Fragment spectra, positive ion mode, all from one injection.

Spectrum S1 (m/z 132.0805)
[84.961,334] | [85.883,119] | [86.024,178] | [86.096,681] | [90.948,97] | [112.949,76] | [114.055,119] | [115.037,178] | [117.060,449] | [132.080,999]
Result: Ion formula C9H10N+; adduct and structure open. A better scan would help confirm this. Much of the strong signal is not assigned to this ion. Retention 83 s.

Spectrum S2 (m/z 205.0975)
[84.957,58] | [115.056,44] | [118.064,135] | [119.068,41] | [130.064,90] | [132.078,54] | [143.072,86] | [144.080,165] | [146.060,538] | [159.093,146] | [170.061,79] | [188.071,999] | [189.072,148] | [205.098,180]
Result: Likely Tryptophan, NC(Cc1c[nH]c2ccccc12)C(=O)O (C11H12N2O2, [M+H]+). Retention 74 s.
Annotated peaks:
  m/z 205.098 precursor
  m/z 188.071 C11H10NO2+
  m/z 170.061 C11H8NO+
  m/z 146.060 C9H8NO+
  m/z 144.080 C10H10N+
  m/z 130.064 C9H8N+ indolylmethyl (quinolinium)
  m/z 118.064 C8H8N+ (piece *c1c[nH]c2ccccc12)
Ranked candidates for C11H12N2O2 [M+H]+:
  Tryptophan, NC(Cc1c[nH]c2ccccc12)C(=O)O, p=0.82
  something else, p=0.18

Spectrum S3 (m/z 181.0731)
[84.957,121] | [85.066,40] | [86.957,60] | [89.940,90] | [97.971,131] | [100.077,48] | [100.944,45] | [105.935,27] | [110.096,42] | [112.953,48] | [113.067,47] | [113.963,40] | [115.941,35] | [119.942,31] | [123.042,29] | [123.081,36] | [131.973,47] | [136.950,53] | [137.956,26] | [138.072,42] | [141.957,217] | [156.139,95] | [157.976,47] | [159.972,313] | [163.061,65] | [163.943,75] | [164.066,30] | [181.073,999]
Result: Reads as inorganic or metal-containing ion. A better scan would help confirm this. Retention 83 s.

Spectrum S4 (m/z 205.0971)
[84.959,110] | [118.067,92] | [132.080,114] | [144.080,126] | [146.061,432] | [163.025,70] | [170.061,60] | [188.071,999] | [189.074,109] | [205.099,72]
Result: Ion C11H13N2O2+, likely [M+H]+ of C11H12N2O2; structure open. A better scan would help confirm this. Retention 73 s.
Annotated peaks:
  m/z 205.099 precursor
  m/z 188.071 C11H10NO2+
  m/z 170.061 C11H8NO+
  m/z 146.061 C9H8NO+
  m/z 144.080 C10H10N+
  m/z 132.080 C9H10N+
Ranked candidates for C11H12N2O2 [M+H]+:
  Tryptophan, NC(Cc1c[nH]c2ccccc12)C(=O)O, p=0.09
  2-(1H-indol-3-ylmethylamino)acetic acid, O=C(O)CNCc1c[nH]c2ccccc12, p=0.09
  something else, p=0.82

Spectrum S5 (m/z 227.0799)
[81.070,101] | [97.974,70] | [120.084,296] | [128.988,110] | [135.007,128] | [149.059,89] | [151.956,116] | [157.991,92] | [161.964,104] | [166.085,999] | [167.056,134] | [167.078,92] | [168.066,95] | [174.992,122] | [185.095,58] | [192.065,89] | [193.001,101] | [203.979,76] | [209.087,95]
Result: Best ion formula, uncertain: C11H12N2NaO2+. This ion alone may not settle the call. Retention 80 s.

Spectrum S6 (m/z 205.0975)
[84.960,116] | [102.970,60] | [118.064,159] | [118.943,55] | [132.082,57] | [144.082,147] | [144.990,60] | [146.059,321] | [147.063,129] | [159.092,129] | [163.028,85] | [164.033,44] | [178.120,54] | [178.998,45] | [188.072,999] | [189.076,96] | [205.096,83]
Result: Ion formula C11H13N2O2+; adduct and structure open. A better scan would help confirm this. Retention 72 s.

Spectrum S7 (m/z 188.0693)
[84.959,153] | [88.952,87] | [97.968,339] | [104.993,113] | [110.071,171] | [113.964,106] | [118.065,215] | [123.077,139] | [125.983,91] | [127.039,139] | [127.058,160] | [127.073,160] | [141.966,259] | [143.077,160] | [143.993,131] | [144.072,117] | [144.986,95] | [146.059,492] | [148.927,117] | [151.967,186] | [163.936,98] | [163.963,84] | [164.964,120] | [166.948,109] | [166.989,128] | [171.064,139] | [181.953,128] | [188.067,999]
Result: Losses from the precursor: C2H2O to 146.059. Small ions: 127.039 C6H7O3+, 118.065 C8H8N+, 110.071 C5H8N3+. Commonly read as 110.071 (histidine immonium), though other structures fit. Retention 70 s.

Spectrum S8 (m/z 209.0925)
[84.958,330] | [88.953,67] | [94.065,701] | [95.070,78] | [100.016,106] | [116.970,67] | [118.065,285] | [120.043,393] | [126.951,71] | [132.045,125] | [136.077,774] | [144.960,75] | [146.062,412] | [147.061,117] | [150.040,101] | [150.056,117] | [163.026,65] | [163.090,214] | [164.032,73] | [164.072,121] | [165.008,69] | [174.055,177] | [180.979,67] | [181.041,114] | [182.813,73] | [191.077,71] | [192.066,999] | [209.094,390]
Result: Ion formula C10H13N2O3+; adduct and structure open. A better scan would help confirm this. Retention 67 s.

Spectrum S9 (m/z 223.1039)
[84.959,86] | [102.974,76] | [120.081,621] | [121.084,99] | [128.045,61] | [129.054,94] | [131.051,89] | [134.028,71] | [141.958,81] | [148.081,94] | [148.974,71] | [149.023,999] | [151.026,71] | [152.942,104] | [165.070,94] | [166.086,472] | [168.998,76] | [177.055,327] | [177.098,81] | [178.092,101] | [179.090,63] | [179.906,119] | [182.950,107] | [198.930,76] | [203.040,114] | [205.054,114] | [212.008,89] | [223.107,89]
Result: Unknown. Retention 61 s.

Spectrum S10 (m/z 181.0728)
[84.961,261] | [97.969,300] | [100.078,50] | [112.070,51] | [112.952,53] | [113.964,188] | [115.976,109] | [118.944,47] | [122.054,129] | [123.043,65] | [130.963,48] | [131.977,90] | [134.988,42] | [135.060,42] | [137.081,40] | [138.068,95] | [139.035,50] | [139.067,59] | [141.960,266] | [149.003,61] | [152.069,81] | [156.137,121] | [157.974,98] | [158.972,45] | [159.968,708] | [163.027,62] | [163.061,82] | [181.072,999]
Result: Ion formula C7H9N4O2+; adduct and structure open. A better scan would help confirm this. Much of the strong signal is not assigned to this ion. Retention 82 s.

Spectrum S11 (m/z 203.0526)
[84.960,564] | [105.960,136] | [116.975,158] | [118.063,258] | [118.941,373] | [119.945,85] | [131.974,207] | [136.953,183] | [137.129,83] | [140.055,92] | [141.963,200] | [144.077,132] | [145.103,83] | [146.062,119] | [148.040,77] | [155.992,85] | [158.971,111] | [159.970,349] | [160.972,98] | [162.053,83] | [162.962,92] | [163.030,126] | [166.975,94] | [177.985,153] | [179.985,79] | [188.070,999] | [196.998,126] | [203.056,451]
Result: No confident match or formula. Retention 68 s.

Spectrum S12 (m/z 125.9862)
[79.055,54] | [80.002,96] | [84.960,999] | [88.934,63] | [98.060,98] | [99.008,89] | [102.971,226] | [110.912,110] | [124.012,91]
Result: Probably not a sample metabolite as such: calcium adduct ion, CaC3H4NO2+. A better scan would help confirm this. Retention 85 s.

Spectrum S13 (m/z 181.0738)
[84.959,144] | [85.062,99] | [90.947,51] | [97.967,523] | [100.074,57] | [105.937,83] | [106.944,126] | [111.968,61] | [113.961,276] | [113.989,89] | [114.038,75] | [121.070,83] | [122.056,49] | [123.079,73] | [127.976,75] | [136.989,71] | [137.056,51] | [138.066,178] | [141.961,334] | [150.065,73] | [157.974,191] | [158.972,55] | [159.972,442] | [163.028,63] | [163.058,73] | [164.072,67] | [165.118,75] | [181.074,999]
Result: Reads as inorganic or metal-containing ion. A better scan would help confirm this. Retention 85 s.

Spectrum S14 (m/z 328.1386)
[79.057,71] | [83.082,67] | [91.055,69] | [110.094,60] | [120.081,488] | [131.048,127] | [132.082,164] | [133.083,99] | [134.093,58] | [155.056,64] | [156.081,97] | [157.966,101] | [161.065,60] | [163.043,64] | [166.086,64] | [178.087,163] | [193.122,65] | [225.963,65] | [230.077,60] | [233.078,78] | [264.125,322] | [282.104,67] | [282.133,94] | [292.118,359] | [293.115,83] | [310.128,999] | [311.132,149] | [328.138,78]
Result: Ion C15H22NO7+, likely [M+H]+ of C15H21NO7; structure open. Retention 79 s.
Annotated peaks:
  m/z 328.138 precursor
  m/z 310.128 C15H20NO6+
  m/z 292.118 C15H18NO5+
  m/z 282.133 C14H20NO5+
  m/z 193.122 C12H17O2+
  m/z 178.087 C10H12NO2+
  m/z 166.086 C9H12NO2+
  m/z 156.081 C11H10N+
  m/z 120.081 C8H10N+
Ranked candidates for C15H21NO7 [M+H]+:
  O=CC(NC(Cc1ccccc1)C(=O)O)C(O)C(O)C(O)CO, p=0.11
  something else, p=0.89

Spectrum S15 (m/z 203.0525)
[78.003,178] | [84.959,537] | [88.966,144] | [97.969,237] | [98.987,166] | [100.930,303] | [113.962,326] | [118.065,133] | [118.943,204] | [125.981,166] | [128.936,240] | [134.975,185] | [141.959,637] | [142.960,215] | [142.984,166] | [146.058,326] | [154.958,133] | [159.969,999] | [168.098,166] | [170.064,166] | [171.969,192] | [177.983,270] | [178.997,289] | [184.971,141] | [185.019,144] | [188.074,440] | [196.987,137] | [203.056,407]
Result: Unknown. Retention 66 s.

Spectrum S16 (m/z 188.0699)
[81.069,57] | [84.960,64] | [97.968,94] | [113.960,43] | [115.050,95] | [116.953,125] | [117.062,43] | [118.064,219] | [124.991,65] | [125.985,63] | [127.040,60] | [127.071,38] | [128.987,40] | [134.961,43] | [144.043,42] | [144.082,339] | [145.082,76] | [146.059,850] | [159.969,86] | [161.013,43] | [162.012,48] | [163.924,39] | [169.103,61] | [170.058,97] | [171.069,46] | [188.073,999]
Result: Losses from the precursor: H2O to 170.058, C2H2O to 146.059. Retention 74 s.

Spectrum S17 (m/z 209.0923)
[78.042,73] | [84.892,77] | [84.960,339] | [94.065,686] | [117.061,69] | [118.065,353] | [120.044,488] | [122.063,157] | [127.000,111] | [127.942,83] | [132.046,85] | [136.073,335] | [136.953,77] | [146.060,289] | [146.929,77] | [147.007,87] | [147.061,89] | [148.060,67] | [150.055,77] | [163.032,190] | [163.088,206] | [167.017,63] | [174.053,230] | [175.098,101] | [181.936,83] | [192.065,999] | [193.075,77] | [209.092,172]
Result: [M+H]+ of C10H12N2O3; best candidate, uncertain: Kynurenine, Nc1ccccc1C(=O)CC(N)C(=O)O. Retention 65 s.
Annotated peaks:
  m/z 209.092 precursor
  m/z 192.065 C10H10NO3+
  m/z 150.055 C8H8NO2+
  m/z 146.060 C9H8NO+
  m/z 120.044 C7H6NO+
  m/z 118.065 C8H8N+
  m/z 94.065 C6H8N+
Ranked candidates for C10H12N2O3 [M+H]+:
  Kynurenine, Nc1ccccc1C(=O)CC(N)C(=O)O, p=0.58
  something else, p=0.42

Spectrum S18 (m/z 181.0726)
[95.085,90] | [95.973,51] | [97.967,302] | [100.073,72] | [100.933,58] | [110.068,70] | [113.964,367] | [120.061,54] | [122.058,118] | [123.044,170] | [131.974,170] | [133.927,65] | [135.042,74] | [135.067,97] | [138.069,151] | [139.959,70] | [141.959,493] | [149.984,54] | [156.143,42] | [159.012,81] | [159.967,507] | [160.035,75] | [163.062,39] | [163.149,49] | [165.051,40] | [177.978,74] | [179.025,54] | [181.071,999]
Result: Ion formula C7H9N4O2+; adduct and structure open. A better scan would help confirm this. Much of the strong signal is not assigned to this ion. Retention 84 s.

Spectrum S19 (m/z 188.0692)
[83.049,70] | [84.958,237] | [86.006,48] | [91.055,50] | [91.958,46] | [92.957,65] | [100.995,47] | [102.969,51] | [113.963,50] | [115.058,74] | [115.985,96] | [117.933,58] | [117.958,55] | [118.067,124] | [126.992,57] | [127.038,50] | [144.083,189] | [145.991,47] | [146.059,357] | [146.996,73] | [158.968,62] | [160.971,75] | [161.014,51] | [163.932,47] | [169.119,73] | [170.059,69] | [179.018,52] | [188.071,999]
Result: Losses from the precursor: H2O to 170.059, C2H2O to 146.059. Small ions: 91.055 C7H7+, 83.049 C5H7O+. Retention 71 s.

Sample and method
Species: Homo sapiens
Acquired on: maXis 4G
Preparation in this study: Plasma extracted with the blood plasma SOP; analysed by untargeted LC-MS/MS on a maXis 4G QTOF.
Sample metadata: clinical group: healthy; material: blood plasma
Data set: Nobel twin study blood plasma
MassIVE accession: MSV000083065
